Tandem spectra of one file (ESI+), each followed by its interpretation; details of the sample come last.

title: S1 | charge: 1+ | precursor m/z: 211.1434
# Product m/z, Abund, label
54.9742, 9, 
70.0648, 8, C4H8N+
95.0598, 9, C5H7N2+
165.1379, 25, C10H17N2+ loss of CH2O2
193.1328, 55, C11H17N2O+ loss of H2O
203.2390, 9, 
211.1432, 100, precursor
END
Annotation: [M+H]+ of C11H18N2O2; a weak lead is 8-(1H-imidazol-5-yl)octanoic acid, O=C(O)CCCCCCCc1cnc[nH]1 or something close to it. Estimated probability 0.51. Retention time: 3.2 min. CE 35.
Possible structures for C11H18N2O2 [M+H]+ (probability): 0.32 8-(1H-imidazol-5-yl)octanoic acid, O=C(O)CCCCCCCc1cnc[nH]1; 0.68 other

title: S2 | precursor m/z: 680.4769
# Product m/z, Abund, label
89.0592, 23, 
133.0853, 15, 
235.9123, 10, 
259.7364, 10, 
378.8152, 10, 
383.1405, 37, 
439.2019, 34, C26H32O4P+
444.9826, 11, 
495.2646, 100, C30H40O4P+
551.3262, 43, C34H48O4P+
607.3893, 35, C38H56O4P+ loss of C4H11N
663.4518, 60, C42H64O4P+ loss of NH3
END
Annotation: C42H67NO4P+; most likely C42H63O4P as [M+NH4]+. No structure assigned. Class: Organic phosphoric acids and derivatives. Estimated probability 0.86. The spectrum may be mixed. Retention time: 3.3 min. CE 35.
Possible structures for C42H63O4P [M+NH4]+ (probability): 0.30 Tris(2,4-di-tert-butylphenyl)phosphate, CC(C)(C)c1ccc(OP(=O)(Oc2ccc(C(C)(C)C)cc2C(C)(C)C)Oc2ccc(C(C)(C)C)cc2C(C)(C)C)c(C(C)(C)C)c1; 0.70 other

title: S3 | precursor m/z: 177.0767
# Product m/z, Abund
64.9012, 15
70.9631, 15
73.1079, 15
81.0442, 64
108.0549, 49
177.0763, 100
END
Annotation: Not annotated. Retention time: 3.3 min. CE 35.

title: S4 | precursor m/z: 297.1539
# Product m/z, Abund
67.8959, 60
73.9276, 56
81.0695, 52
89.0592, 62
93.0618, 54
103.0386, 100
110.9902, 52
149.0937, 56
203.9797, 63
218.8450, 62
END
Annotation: The ion is C12H25O8+. This scan alone may not settle the call. Some main peaks are unassigned, so the spectrum may be mixed. Retention time: 3.3 min. CE 35.

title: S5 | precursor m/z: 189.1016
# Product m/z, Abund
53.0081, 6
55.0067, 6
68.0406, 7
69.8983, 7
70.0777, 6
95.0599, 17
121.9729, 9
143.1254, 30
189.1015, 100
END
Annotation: The ion is C11H13N2O+. This scan alone may not settle the call. Retention time: 3.3 min. CE 35.

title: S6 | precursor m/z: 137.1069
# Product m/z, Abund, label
88.0204, 7, 
109.0754, 10, C6H9N2+ loss of C2H4
137.1066, 100, precursor
END
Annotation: C8H13N2+; most likely C8H12N2 as [M+H]+. No structure assigned. This scan alone may not settle the call. Estimated probability 0.92. Retention time: 3.3 min. CE 35.
Possible structures for C8H12N2 [M+H]+ (probability): 0.44 2-ethyl-3,5-dimethylpyrazine, CCc1ncc(C)nc1C; 0.16 3-Ethyl-2,5-dimethylpyrazine, CCc1nc(C)cnc1C; 0.04 2,6-Diethylpyrazine, CCc1cncc(CC)n1; 0.36 other

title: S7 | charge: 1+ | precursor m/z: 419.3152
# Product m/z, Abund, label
71.0851, 54, C5H11+
85.1007, 52, C6H13+
149.0226, 100, C8H5O3+
219.1888, 20, 
307.2259, 21, C19H31O3+
347.3311, 20, 
END
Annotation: [M+H]+ of C26H42O4; probably Diisononyl phthalate, CC(C)CCCCCCOC(=O)c1ccccc1C(=O)OCCCCCCC(C)C or a near isomer. Class: Benzene and substituted derivatives. Estimated probability 0.81. Retention time: 3.4 min. CE 35.
Possible structures for C26H42O4 [M+H]+ (probability): 0.20 Diisononyl phthalate, CC(C)CCCCCCOC(=O)c1ccccc1C(=O)OCCCCCCC(C)C; 0.09 Bis(3,5,5-trimethylhexyl) phthalate, CC(CCOC(=O)c1ccccc1C(=O)OCCC(C)CC(C)(C)C)CC(C)(C)C; 0.05 bis(2,4-dimethylheptyl) benzene-1,2-dicarboxylate, CCCC(C)CC(C)COC(=O)c1ccccc1C(=O)OCC(C)CC(C)CCC; 0.04 Dinonyl phthalate, CCCCCCCCCOC(=O)c1ccccc1C(=O)OCCCCCCCCC; 0.62 other

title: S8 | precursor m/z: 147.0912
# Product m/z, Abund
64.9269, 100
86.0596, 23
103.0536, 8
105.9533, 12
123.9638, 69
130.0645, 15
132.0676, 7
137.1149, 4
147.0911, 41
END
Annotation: Tentative composition C9H11N2+. Some main peaks are unassigned, so the spectrum may be mixed. The spectrum may be mixed. Retention time: 3.3 min. CE 35.

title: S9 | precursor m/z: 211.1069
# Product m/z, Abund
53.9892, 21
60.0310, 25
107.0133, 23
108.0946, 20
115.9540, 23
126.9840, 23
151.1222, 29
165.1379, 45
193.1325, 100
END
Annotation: The ion is C10H15N2O3+. This scan alone may not settle the call. The spectrum may be mixed. Retention time: 3.2 min. CE 35.

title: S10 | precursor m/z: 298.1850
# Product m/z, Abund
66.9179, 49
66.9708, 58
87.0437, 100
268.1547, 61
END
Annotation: The ion is C12H28NO7+. This scan alone may not settle the call. Some main peaks are unassigned, so the spectrum may be mixed. Retention time: 3.2 min. CE 35.

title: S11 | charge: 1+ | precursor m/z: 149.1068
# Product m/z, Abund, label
55.0539, 9, C4H7+ loss of C5H6N2
57.0109, 6, 
65.0382, 13, C5H5+ loss of C4H8N2
82.0646, 14, C5H8N+ loss of C4H5N
88.1158, 5, 
91.0537, 26, C7H7+ loss of C2H6N2
106.0645, 5, C7H8N+ loss of C2H5N
108.0438, 16, 
110.1127, 5, 
111.0435, 4, 
121.0281, 7, 
126.0542, 6, 
132.0803, 6, C9H10N+ loss of NH3
149.1067, 100, precursor
END
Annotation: Tentative composition C9H13N2+. This scan alone may not settle the call. Estimated probability 0.84. Retention time: 3.3 min. CE 35.

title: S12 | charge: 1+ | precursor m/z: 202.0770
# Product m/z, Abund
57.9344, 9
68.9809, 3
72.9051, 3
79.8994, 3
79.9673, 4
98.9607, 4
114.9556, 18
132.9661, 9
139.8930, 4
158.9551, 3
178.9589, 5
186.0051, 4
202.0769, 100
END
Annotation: Reads as inorganic or metal-containing ion. Estimated probability 0.80. Retention time: 3.2 min. CE 35.

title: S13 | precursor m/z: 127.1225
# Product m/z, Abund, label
55.0539, 13, C4H7+ loss of C3H8N2
57.8890, 8, 
69.0694, 12, C5H9+ loss of C2H6N2
82.0647, 10, C5H8N+ loss of C2H7N
85.0756, 93, C4H9N2+ loss of C3H6
92.9779, 10, 
96.0802, 34, C6H10N+ loss of CH5N
101.1232, 8, 
103.0081, 9, 
127.1224, 100, precursor
END
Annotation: C7H15N2+; most likely C7H14N2 as [M+H]+. No structure assigned. Estimated probability 0.74. The spectrum may be mixed. Retention time: 3.3 min. CE 35.
Possible structures for C7H14N2 [M+H]+ (probability): 0.31 N,N'-Diisopropylcarbodiimide, CC(C)N=C=NC(C)C; 0.69 other

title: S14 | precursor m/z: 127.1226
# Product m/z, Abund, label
55.0540, 8, C4H7+ loss of C3H8N2
56.0491, 8, C3H6N+ loss of C4H9N
82.0647, 7, C5H8N+ loss of C2H7N
84.0676, 8, 
84.9928, 5, 
85.0756, 52, C4H9N2+ loss of C3H6
96.0802, 10, C6H10N+ loss of CH5N
97.0754, 6, C5H9N2+ loss of C2H6
109.0397, 5, 
127.1224, 100, precursor
END
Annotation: [M+H]+ of C7H14N2; best candidate, uncertain: 2-butyl-4,5-dihydro-1H-imidazole, CCCCC1=NCCN1. Estimated probability 0.50. Retention time: 3.2 min. CE 35.
Possible structures for C7H14N2 [M+H]+ (probability): 0.50 2-butyl-4,5-dihydro-1H-imidazole, CCCCC1=NCCN1; 0.05 4-butyl-2,3-dihydro-1H-imidazole, CCCCC1=CNCN1; 0.45 other

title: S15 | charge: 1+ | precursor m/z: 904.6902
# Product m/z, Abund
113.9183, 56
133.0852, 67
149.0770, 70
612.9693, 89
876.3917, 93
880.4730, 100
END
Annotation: Tentative composition C46H98NO15+. This scan alone may not settle the call. Some main peaks are unassigned, so the spectrum may be mixed. Retention time: 3.4 min. CE 35.

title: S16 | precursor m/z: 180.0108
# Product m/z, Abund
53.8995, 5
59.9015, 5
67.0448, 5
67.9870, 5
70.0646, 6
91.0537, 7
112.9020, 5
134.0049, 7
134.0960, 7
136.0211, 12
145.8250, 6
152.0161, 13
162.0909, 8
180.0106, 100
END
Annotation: C8H6NO2S+; most likely C8H5NO2S as [M+H]+. No structure assigned. Retention time: 3.2 min. CE 35.

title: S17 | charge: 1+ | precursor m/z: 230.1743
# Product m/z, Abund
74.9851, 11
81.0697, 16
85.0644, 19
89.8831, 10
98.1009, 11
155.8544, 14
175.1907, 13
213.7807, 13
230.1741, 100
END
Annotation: Tentative composition C12H24NO3+. Retention time: 3.3 min. CE 35.

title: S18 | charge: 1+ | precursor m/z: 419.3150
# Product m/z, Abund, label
71.0851, 40, C5H11+
83.8978, 9, 
85.1007, 25, C6H13+
116.1486, 10, 
138.0186, 8, 
149.0226, 100, C8H5O3+
181.8718, 7, 
220.9577, 8, 
222.9804, 10, 
332.3967, 10, 
END
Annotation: [M+H]+ of C26H42O4; probably Diisononyl phthalate, CC(C)CCCCCCOC(=O)c1ccccc1C(=O)OCCCCCCC(C)C or a near isomer. Estimated probability 0.80. Retention time: 3.2 min. CE 35.
Possible structures for C26H42O4 [M+H]+ (probability): 0.20 Diisononyl phthalate, CC(C)CCCCCCOC(=O)c1ccccc1C(=O)OCCCCCCC(C)C; 0.09 Bis(3,5,5-trimethylhexyl) phthalate, CC(CCOC(=O)c1ccccc1C(=O)OCCC(C)CC(C)(C)C)CC(C)(C)C; 0.05 bis(2,4-dimethylheptyl) benzene-1,2-dicarboxylate, CCCC(C)CC(C)COC(=O)c1ccccc1C(=O)OCC(C)CC(C)CCC; 0.04 Dinonyl phthalate, CCCCCCCCCOC(=O)c1ccccc1C(=O)OCCCCCCCCC; 0.62 other

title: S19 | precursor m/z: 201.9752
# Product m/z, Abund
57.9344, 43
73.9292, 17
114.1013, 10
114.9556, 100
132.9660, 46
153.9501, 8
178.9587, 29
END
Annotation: Reads as inorganic or metal-containing ion. Estimated probability 0.80. The spectrum may be mixed. Retention time: 3.2 min. CE 35.

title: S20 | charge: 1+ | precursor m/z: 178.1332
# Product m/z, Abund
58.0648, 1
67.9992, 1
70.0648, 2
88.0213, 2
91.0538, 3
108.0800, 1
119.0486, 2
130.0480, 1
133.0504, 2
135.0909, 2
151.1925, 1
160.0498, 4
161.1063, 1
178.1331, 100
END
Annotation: Tentative composition C10H16N3+. This scan alone may not settle the call. Retention time: 3.3 min. CE 35.

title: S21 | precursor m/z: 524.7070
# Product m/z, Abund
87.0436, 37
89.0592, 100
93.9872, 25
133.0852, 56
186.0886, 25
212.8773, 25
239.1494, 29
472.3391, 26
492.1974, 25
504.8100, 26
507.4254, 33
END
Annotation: Unassigned. The spectrum may be mixed. Retention time: 3.4 min. CE 35.

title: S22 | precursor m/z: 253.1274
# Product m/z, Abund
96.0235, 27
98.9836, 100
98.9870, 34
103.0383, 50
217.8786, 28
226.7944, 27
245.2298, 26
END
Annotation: The ion is C10H21O7+. This scan alone may not settle the call. Some main peaks are unassigned, so the spectrum may be mixed. Retention time: 3.4 min. CE 35.

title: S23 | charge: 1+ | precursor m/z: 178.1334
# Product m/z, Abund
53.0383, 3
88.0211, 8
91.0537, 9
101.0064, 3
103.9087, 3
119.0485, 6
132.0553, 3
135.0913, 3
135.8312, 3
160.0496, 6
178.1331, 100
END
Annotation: The ion is C10H16N3+. Retention time: 3.4 min. CE 35.

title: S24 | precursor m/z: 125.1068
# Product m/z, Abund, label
56.0493, 6, C3H6N+ loss of C4H7N
67.0539, 4, C5H7+ loss of C2H6N2
68.0492, 6, C4H6N+ loss of C3H7N
70.0649, 9, C4H8N+ loss of C3H5N
82.0521, 9, 
83.0600, 5, C4H7N2+ loss of C3H6
84.0805, 4, C5H10N+ loss of C2H3N
95.0601, 5, C5H7N2+ loss of C2H6
96.0804, 5, C6H10N+ loss of CH3N
107.0597, 4, 
108.0802, 10, C7H10N+ loss of NH3
109.0756, 5, C6H9N2+ loss of CH4
110.0833, 7, 
125.1068, 100, precursor
END
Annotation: The ion is C7H13N2+. This scan alone may not settle the call. Estimated probability 0.97. Retention time: 3.2 min. CE 35.

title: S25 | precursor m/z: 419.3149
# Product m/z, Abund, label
71.0851, 67, C5H11+
85.1009, 30, C6H13+
126.0392, 24, 
149.0226, 100, C8H5O3+
405.2049, 21, 
END
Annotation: [M+H]+ of C26H42O4; best candidate, uncertain: Maxacalcitol, C=C1C(=CC=C2CCCC3(C)C2CCC3C(C)OCCC(C)(C)O)CC(O)CC1O. Estimated probability 0.51. Retention time: 3.2 min. CE 35.
Possible structures for C26H42O4 [M+H]+ (probability): 0.51 Maxacalcitol, C=C1C(=CC=C2CCCC3(C)C2CCC3C(C)OCCC(C)(C)O)CC(O)CC1O; 0.49 other

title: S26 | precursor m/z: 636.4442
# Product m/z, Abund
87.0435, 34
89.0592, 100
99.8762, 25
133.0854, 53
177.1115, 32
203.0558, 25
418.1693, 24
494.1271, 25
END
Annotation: Formula candidates: C36H62NO8+ 0.35. Retention time: 3.4 min. CE 35.

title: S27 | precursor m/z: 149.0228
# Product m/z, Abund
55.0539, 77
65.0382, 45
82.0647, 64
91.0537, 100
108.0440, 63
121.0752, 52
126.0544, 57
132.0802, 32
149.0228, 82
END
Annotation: The ion is C8H5O3+. This scan alone may not settle the call. The spectrum may be mixed. Retention time: 3.3 min. CE 35.

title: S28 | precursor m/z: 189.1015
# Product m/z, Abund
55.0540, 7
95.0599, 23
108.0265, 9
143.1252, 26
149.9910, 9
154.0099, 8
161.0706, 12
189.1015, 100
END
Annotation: The ion is C11H13N2O+. This scan alone may not settle the call. Retention time: 3.3 min. CE 35.

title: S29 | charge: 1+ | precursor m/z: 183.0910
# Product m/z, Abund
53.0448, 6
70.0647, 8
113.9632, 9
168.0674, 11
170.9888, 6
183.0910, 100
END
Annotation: C12H11N2+; most likely C12H10N2 as [M+H]+. No structure assigned. Retention time: 3.3 min. CE 35.

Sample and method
Sample origin: Homo sapiens
Instrument: Obitrap ID-X Tribrid
Sample metadata: time: 219 days post-mortem; clinical group: deceased body donor; material: tibial bone; method: HILIC, positive ESI, metabolomics; decomposition stage: Skeletonised
Dataset: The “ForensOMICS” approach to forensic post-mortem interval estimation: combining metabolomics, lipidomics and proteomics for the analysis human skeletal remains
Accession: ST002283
